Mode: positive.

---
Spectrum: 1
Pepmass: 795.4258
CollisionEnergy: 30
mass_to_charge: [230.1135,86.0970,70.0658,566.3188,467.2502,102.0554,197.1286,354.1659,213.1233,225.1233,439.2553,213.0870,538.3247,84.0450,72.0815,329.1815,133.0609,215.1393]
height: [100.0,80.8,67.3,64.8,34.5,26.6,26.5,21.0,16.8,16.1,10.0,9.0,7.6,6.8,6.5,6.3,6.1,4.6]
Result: Ion C36H59N8O12+, likely [M+H]+ of C36H58N8O12; structure open.
Fragment ions: 538.3247 C26H44N5O7+; 354.1659 C16H24N3O6+; 230.1135 C9H16N3O4+; 225.1233 C11H17N2O3+; 215.1393 C10H19N2O3+; 213.1233 C10H17N2O3+; 213.0870 C9H13N2O4+; 197.1286 C10H17N2O2+; 133.0609 C4H9N2O3+; 102.0554 C4H8NO2+; 86.0970 C5H12N+; 84.0450 C4H6NO+; 72.0815 C4H10N+; 70.0658 C4H8N+

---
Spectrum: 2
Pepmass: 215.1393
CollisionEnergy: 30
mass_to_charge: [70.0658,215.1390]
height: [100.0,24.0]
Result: Tentatively H-Pro-Val-OH, CC(C)C(NC(=O)C1CCCN1)C(=O)O or a related isomer (C10H18N2O3, [M+H]+). Class: Carboxylic acids and derivatives.
Candidates for C10H18N2O3 [M+H]+, with the chance of each: H-Pro-Val-OH, CC(C)C(NC(=O)C1CCCN1)C(=O)O, p=64%; not listed, p=36%
Fragment ions: 215.1390 C10H19N2O3+ (precursor); 70.0658 C4H8N+

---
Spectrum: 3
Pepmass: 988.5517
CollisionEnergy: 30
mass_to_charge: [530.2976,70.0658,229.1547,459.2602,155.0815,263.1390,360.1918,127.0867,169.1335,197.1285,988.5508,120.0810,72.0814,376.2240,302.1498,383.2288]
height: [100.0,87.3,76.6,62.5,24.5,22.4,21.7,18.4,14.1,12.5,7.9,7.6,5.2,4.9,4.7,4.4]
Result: Small ions: 169.1335 C9H17N2O+, 155.0815 C7H11N2O2+, 127.0867 C6H11N2O+, 120.0810 C8H10N+. Formula: undetermined. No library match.

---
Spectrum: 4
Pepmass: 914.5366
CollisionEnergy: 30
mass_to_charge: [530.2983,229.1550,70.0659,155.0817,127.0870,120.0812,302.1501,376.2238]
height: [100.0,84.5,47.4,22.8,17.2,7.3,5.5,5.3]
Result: Small ions: 155.0817 C7H11N2O2+, 127.0870 C6H11N2O+, 120.0812 C8H10N+. Formula: undetermined. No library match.

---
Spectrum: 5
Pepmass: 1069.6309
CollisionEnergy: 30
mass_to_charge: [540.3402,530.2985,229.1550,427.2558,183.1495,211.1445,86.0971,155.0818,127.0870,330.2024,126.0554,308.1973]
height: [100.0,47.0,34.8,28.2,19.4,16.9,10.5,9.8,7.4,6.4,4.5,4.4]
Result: Small ions: 155.0818 C7H11N2O2+, 127.0870 C6H11N2O+. Formula: undetermined. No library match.

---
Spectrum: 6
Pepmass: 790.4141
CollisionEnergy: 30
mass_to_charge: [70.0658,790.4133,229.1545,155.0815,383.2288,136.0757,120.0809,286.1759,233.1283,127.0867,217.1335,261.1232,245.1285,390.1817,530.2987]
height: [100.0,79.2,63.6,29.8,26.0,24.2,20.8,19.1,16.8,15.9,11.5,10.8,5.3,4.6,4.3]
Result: Tentatively CCC(C)C(NC(=O)C1CCCN1C(=O)CNC(=O)C1CCCN1C(=O)C(Cc1ccccc1)NC(=O)C1CCCN1C(=O)C(N)Cc1ccc(O)cc1)C(=O)O or a related isomer (C41H55N7O9, [M+H]+).
Candidates for C41H55N7O9 [M+H]+, with the chance of each: CCC(C)C(NC(=O)C1CCCN1C(=O)CNC(=O)C1CCCN1C(=O)C(Cc1ccccc1)NC(=O)C1CCCN1C(=O)C(N)Cc1ccc(O)cc1)C(=O)O, p=70%; CC(C)CC(NC(=O)C1CCCN1C(=O)CNC(=O)C1CCCN1C(=O)C(Cc1ccccc1)NC(=O)C1CCCN1C(=O)C(N)Cc1ccc(O)cc1)C(=O)O (in silico), p=3%; not listed, p=27%
Fragment ions: 790.4133 C41H56N7O9+ (precursor); 530.2987 C27H40N5O6+; 390.1817 C23H24N3O3+; 286.1759 C13H24N3O4+; 261.1232 C14H17N2O3+; 245.1285 C14H17N2O2+; 233.1283 C13H17N2O2+; 229.1545 C11H21N2O3+; 217.1335 C13H17N2O+; 155.0815 C7H11N2O2+; 136.0757 C8H10NO+; 127.0867 C6H11N2O+; 120.0809 C8H10N+; 70.0658 C4H8N+

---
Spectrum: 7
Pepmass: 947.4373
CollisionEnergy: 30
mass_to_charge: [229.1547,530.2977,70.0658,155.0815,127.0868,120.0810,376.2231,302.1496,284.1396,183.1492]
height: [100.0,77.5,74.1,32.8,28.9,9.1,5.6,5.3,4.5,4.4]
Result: Small ions: 155.0815 C7H11N2O2+, 127.0868 C6H11N2O+, 120.0810 C8H10N+. Formula: undetermined. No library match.

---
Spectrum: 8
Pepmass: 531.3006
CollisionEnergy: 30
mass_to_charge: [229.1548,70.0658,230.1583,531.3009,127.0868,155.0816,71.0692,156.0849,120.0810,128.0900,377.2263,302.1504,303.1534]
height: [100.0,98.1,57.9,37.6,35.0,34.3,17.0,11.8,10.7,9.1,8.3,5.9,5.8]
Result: Ion C27H40N5O6+, likely [M+H]+ of C27H39N5O6; structure open. Class: Polypeptides. The selected precursor is its M+1 isotope peak.

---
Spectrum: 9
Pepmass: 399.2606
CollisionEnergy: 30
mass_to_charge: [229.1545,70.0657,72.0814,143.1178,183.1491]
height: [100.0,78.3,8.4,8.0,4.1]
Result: Tentatively CCC(C)C(NC(=O)C1CCCN1C(=O)C(NC(=O)C(C)N)C(C)C)C(=O)O or a related isomer (C19H34N4O5, [M+H]+).
Candidates for C19H34N4O5 [M+H]+, with the chance of each: CCC(C)C(NC(=O)C1CCCN1C(=O)C(NC(=O)C(C)N)C(C)C)C(=O)O, p=36%; CC(C)CC(NC(=O)C1CCCN1C(=O)C(NC(=O)C(C)N)C(C)C)C(=O)O (in silico), p=3%; not listed, p=61%
Fragment ions: 229.1545 C11H21N2O3+; 183.1491 C10H19N2O+; 143.1178 C7H15N2O+; 72.0814 C4H10N+; 70.0657 C4H8N+

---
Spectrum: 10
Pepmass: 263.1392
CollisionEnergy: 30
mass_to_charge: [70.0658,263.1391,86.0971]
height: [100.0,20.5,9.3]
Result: Ion formula probably C14H19N2O3+.
Fragment ions: 263.1391 C14H19N2O3+ (precursor); 86.0971 C5H12N+; 70.0658 C4H8N+

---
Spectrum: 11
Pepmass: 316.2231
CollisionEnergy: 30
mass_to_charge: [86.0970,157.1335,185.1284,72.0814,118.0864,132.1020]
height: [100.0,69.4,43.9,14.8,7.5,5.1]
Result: Tentatively Ala-Leu-Ile, CCC(C)C(NC(=O)C(CC(C)C)NC(=O)C(C)N)C(=O)O or a related isomer (C15H29N3O4, [M+H]+).
Fragment ions: 185.1284 C9H17N2O2+; 157.1335 C8H17N2O+; 132.1020 C6H14NO2+; 118.0864 C5H12NO2+; 86.0970 C5H12N+; 72.0814 C4H10N+

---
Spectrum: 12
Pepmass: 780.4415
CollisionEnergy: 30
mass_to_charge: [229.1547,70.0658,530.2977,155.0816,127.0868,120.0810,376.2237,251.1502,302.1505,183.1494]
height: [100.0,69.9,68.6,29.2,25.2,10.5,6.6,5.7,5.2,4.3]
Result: Small ions: 155.0816 C7H11N2O2+, 127.0868 C6H11N2O+, 120.0810 C8H10N+. Formula: undetermined. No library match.

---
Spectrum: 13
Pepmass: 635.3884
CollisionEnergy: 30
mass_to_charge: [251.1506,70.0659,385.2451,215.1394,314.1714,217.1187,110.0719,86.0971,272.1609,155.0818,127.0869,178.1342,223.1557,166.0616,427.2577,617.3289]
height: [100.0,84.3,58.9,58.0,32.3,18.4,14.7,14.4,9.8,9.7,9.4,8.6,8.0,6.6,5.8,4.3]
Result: Small ions: 155.0818 C7H11N2O2+, 127.0869 C6H11N2O+. Formula: undetermined. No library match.

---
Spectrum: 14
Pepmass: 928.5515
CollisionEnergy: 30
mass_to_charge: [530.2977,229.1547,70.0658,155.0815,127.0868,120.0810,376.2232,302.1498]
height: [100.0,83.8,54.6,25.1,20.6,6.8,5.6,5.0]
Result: Small ions: 155.0815 C7H11N2O2+, 127.0868 C6H11N2O+, 120.0810 C8H10N+. Formula: undetermined. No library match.

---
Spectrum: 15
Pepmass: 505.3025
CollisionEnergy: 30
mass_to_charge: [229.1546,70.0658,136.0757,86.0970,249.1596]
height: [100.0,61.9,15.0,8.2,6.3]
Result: Tentatively CCC(C)C(NC(=O)C1CCCN1C(=O)C(NC(=O)C(N)Cc1ccc(O)cc1)C(C)CC)C(=O)O or a related isomer (C26H40N4O6, [M+H]+).
Fragment ions: 249.1596 C14H21N2O2+; 229.1546 C11H21N2O3+; 136.0757 C8H10NO+; 86.0970 C5H12N+; 70.0658 C4H8N+

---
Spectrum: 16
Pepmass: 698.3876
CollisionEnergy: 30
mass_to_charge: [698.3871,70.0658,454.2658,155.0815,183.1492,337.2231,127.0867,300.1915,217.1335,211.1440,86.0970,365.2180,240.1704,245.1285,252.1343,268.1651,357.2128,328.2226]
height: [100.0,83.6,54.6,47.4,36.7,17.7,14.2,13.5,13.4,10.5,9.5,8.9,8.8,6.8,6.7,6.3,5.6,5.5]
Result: Small ions: 155.0815 C7H11N2O2+, 127.0867 C6H11N2O+. Formula: undetermined. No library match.

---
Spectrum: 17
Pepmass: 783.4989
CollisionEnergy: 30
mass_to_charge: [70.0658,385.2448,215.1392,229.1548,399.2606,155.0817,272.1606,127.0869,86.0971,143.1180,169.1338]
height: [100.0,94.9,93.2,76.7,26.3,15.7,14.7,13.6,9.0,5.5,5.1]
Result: Small ions: 169.1338 C9H17N2O+, 155.0817 C7H11N2O2+, 143.1180 C7H15N2O+, 127.0869 C6H11N2O+. Formula: undetermined. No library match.

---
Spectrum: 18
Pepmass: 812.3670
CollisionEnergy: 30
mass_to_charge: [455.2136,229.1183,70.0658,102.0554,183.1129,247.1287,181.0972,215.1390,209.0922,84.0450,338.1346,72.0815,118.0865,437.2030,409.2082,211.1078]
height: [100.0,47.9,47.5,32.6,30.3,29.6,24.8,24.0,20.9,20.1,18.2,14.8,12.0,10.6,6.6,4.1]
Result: Small ions: 118.0865 C5H12NO2+, 102.0554 C4H8NO2+. Formula: undetermined. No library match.

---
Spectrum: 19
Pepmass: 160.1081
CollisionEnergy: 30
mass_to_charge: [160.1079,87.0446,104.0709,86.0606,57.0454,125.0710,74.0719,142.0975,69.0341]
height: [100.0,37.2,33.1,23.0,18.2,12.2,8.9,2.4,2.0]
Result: [M+H]+ of C6H13N3O2; best candidate, uncertain: 4-[(N'-methylcarbamimidoyl)amino]butanoic acid, CN=C(N)NCCCC(=O)O. Class: Carboxylic acids and derivatives.
Candidates for C6H13N3O2 [M+H]+, with the chance of each: 4-[(N'-methylcarbamimidoyl)amino]butanoic acid, CN=C(N)NCCCC(=O)O, p=66%; not listed, p=34%
Fragment ions: 160.1079 C6H14N3O2+ (precursor); 142.0975 C6H12N3O+; 125.0710 C6H9N2O+; 104.0709 C4H10NO2+; 87.0446 C4H7O2+; 86.0606 C4H8NO+; 69.0341 C4H5O+; 57.0454 C2H5N2+

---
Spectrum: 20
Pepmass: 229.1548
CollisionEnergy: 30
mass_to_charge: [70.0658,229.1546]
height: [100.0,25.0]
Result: Ion C11H21N2O3+, likely [M+H]+ of C11H20N2O3; structure open. Class: Carboxylic acids and derivatives.
Candidates for C11H20N2O3 [M+H]+, with the chance of each: Pro-ile, CCC(C)C(NC(=O)C1CCCN1)C(=O)O, p=29%; not listed, p=71%
Fragment ions: 229.1546 C11H21N2O3+ (precursor); 70.0658 C4H8N+

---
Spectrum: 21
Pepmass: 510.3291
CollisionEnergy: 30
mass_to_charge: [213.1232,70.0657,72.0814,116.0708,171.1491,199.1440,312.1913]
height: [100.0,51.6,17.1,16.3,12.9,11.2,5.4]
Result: [M+H]+ of C25H43N5O6; probably CC(C)C(N)C(=O)NC(C(=O)NC(C(=O)N1CCCC1C(=O)N1CCCC1C(=O)O)C(C)C)C(C)C or a near isomer. Class: Polypeptides.
Candidates for C25H43N5O6 [M+H]+, with the chance of each: CC(C)C(N)C(=O)NC(C(=O)NC(C(=O)N1CCCC1C(=O)N1CCCC1C(=O)O)C(C)C)C(C)C, p=79%; not listed, p=21%
Fragment ions: 312.1913 C15H26N3O4+; 213.1232 C10H17N2O3+; 199.1440 C10H19N2O2+; 171.1491 C9H19N2O+; 116.0708 C5H10NO2+; 72.0814 C4H10N+; 70.0657 C4H8N+

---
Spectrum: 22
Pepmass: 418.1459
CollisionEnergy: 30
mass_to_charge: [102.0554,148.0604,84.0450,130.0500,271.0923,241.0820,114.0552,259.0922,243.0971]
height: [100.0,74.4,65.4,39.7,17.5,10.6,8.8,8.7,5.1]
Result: Ion C16H24N3O10+, likely [M+H]+ of C16H23N3O10; structure open.
Fragment ions: 271.0923 C11H15N2O6+; 259.0922 C10H15N2O6+; 243.0971 C10H15N2O5+; 241.0820 C10H13N2O5+; 148.0604 C5H10NO4+; 130.0500 C5H8NO3+; 114.0552 C5H8NO2+; 102.0554 C4H8NO2+; 84.0450 C4H6NO+

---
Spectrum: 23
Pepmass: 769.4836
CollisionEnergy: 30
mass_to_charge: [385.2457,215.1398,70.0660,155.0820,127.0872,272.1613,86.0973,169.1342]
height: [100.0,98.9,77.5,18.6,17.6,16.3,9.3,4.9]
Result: Ion formula probably C36H65N8O10+.
Fragment ions: 215.1398 C10H19N2O3+; 169.1342 C9H17N2O+; 155.0820 C7H11N2O2+; 127.0872 C6H11N2O+; 86.0973 C5H12N+; 70.0660 C4H8N+

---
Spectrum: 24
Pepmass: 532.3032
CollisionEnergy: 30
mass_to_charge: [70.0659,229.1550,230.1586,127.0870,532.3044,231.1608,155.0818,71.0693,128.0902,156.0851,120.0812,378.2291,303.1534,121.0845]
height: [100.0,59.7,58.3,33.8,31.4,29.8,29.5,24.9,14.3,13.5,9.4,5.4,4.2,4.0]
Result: Small ions: 155.0818 C7H11N2O2+, 127.0870 C6H11N2O+, 120.0812 C8H10N+. Formula: undetermined. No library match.

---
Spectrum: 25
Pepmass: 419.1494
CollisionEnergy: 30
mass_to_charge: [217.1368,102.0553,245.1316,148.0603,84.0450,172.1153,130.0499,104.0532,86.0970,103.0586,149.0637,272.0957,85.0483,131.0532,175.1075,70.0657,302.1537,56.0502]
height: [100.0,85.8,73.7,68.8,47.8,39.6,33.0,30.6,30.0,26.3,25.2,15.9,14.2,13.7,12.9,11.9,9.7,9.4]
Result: Ion formula probably C16H24N3O10+. The selected precursor is its M+1 isotope peak.
